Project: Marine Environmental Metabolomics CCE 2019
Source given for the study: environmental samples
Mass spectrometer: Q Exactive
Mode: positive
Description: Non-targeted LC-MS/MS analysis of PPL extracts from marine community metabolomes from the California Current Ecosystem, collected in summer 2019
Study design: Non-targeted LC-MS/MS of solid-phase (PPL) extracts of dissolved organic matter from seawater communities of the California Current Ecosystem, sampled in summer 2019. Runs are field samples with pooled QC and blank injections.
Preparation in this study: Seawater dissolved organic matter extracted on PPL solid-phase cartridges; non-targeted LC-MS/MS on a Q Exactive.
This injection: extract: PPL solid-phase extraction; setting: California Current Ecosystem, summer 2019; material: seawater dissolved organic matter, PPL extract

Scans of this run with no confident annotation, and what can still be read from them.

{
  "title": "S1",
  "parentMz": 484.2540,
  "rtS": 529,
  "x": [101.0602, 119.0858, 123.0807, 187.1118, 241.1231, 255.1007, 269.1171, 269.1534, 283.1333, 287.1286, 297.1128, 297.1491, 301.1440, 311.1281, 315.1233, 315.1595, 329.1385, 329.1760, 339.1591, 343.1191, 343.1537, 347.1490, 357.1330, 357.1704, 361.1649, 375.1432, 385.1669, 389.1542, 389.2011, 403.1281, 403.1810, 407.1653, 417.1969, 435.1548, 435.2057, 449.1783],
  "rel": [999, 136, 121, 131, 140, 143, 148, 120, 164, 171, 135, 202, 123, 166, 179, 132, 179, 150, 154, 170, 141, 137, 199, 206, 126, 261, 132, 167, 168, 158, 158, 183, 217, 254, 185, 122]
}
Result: Composition C24H38NO9+; not identified further. A better scan would help confirm this. Some main peaks are unassigned, so the spectrum may be mixed.

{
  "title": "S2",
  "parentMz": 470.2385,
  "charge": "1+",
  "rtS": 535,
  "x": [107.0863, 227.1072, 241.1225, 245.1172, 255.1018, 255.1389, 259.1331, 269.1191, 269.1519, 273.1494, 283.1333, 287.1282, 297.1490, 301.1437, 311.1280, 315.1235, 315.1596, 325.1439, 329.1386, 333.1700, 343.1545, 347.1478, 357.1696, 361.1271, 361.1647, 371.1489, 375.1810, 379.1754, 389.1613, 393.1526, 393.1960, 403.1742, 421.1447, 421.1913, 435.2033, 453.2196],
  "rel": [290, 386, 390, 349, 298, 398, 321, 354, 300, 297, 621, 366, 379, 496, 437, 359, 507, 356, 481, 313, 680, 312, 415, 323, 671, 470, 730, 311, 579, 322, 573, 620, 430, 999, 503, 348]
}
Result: Mass differences fit H2O + NH3 to 435.2033, C3H9NO2 to 379.1754. C23H36NO9+; most likely C23H32O9 as [M+NH4]+. No structure assigned.

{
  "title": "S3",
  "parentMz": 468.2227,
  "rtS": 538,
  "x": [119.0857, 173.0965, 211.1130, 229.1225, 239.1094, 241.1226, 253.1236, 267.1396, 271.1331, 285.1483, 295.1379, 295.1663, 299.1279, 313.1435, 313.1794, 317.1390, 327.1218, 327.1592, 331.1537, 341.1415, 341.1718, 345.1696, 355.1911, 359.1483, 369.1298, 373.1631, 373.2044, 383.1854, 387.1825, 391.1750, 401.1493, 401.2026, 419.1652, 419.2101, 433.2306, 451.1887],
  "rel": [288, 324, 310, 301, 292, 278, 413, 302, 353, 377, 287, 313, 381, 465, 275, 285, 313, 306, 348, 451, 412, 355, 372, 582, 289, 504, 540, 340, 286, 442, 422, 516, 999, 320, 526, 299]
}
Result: C23H34NO9+; most likely C23H30O9 as [M+NH4]+. No structure assigned.

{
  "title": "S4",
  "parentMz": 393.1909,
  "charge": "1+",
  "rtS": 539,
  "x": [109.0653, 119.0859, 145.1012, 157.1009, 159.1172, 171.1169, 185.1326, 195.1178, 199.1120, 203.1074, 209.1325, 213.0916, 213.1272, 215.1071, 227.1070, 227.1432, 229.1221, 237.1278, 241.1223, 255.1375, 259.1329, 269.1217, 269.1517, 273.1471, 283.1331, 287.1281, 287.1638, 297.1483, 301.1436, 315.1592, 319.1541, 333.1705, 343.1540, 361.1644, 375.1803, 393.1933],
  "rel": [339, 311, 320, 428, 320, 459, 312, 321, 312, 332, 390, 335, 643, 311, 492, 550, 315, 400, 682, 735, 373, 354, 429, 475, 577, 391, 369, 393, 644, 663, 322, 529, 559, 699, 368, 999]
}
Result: Mass differences fit C2H4O2 to 333.1705, C6H12O6 to 213.1272. C21H29O7+; most likely C21H28O7 as [M+H]+. No structure assigned.

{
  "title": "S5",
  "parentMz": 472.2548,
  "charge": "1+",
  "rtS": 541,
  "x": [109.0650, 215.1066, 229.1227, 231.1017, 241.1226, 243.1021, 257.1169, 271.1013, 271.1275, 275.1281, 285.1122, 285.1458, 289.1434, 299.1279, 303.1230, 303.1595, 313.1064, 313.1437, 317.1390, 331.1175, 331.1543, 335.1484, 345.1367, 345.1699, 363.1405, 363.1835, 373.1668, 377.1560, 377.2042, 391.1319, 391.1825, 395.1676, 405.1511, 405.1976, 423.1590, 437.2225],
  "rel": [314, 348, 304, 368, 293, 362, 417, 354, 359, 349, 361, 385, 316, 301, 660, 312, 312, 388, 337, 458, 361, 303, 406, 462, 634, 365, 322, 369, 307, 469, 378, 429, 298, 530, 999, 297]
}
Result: Composition C23H38NO9+; not identified further.

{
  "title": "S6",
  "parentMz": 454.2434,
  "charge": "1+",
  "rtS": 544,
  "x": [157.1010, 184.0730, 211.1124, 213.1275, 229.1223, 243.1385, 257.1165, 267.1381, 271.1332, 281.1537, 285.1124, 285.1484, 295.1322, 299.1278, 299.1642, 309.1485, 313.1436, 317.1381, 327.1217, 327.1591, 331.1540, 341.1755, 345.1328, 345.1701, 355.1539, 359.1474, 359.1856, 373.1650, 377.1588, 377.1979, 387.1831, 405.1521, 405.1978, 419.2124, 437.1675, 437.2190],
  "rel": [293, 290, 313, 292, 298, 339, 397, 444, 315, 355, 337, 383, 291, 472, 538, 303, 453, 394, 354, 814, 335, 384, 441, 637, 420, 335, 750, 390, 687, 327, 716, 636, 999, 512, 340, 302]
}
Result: Mass differences fit NH3 to 437.2190. Composition C23H36NO8+; not identified further. A better scan would help confirm this.

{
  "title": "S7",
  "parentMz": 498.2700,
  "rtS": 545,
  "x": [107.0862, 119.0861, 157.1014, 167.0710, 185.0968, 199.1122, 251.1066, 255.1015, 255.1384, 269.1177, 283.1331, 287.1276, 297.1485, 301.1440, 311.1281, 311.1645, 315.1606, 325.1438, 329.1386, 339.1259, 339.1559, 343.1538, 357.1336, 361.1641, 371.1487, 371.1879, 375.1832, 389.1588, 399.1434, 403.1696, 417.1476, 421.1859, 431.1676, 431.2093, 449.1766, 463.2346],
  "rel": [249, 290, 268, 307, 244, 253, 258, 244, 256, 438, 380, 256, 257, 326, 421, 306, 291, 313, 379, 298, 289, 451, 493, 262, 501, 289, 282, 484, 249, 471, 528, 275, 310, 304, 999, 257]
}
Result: Mass differences fit H2O + NH3 to 463.2346. Small ions: 157.1014 C12H13+, 119.0861 C9H11+, 107.0862 C8H11+.

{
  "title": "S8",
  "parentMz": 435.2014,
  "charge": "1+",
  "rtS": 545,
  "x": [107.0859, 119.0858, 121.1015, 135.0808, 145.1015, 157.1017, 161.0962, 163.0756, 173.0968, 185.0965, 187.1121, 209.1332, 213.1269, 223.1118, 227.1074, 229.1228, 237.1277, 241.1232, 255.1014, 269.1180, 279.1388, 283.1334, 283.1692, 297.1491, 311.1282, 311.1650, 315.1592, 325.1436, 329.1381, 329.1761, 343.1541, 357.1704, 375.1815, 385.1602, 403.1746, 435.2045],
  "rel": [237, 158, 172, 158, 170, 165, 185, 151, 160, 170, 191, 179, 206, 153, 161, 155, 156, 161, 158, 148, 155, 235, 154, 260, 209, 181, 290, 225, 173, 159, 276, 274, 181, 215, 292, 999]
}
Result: Mass differences fit C2H4O2 to 375.1815. Peaks explained: 357.1704 C21H25O5+, 343.1541 C20H23O5+, 315.1592 C19H23O4+. C23H31O8+; most likely C23H30O8 as [M+H]+. No structure assigned.
